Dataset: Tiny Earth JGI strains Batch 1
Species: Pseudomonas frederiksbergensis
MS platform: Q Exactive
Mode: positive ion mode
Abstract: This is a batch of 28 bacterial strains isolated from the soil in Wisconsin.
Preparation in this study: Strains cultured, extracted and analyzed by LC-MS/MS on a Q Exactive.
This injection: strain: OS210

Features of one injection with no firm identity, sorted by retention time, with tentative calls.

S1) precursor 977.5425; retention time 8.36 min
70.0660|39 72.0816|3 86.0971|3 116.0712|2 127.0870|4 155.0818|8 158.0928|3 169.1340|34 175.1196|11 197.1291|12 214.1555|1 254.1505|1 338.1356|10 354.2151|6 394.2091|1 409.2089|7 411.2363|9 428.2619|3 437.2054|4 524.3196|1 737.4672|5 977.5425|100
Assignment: Ion formula probably C44H73N12O13+.
Assigned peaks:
70.0660: C4H8N+
72.0816: C4H10N+
86.0971: C5H12N+
116.0712: C5H10NO2+
127.0870: C6H11N2O+
155.0818: C7H11N2O2+
158.0928: C6H12N3O2+
169.1340: C9H17N2O+
175.1196: C6H15N4O2+
197.1291: C10H17N2O2+
338.1356: C15H20N3O6+
354.2151: C16H28N5O4+
977.5425: precursor

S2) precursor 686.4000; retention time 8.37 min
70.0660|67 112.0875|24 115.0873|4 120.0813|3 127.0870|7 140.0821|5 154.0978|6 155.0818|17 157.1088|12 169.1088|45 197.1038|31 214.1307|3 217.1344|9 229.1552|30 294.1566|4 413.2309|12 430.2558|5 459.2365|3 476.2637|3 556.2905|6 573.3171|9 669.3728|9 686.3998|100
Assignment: Tentatively CCC(C)C(NC(=O)C1CCCN1C(=O)C(Cc1ccccc1)NC(=O)C1CCCN1C(=O)CNC(=O)C(N)CCCNC(=N)N)C(=O)O or a related isomer (C33H51N9O7, [M+H]+). Likely class: Polypeptides.
Structure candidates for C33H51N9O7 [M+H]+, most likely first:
CCC(C)C(NC(=O)C1CCCN1C(=O)C(Cc1ccccc1)NC(=O)C1CCCN1C(=O)CNC(=O)C(N)CCCNC(=N)N)C(=O)O, p=0.69
none of these, p=0.31
Assigned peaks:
70.0660: C4H8N+
112.0875: C5H10N3+
115.0873: C5H11N2O+
120.0813: C8H10N+
127.0870: C6H11N2O+
140.0821: C6H10N3O+
154.0978: C7H12N3O+
155.0818: C7H11N2O2+
157.1088: C6H13N4O+
169.1088: C7H13N4O+
197.1038: C8H13N4O2+
214.1307: C8H16N5O2+
217.1344: C13H17N2O+
229.1552: C11H21N2O3+
459.2365: C22H31N6O5+
476.2637: C22H34N7O5+
556.2905: C27H38N7O6+
573.3171: C27H41N8O6+
669.3728: C33H49N8O7+ (loss of NH3)
686.3998: precursor

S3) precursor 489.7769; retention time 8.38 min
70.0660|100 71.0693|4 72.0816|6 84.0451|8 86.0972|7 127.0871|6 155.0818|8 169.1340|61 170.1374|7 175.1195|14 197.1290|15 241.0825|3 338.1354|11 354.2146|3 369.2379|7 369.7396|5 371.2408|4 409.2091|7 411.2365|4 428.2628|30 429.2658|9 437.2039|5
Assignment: By mass alone: 169.1340 C9H17N2O+, 155.0818 C7H11N2O2+, 127.0871 C6H11N2O+, 86.0972 C5H12N+, 84.0451 C4H6NO+.
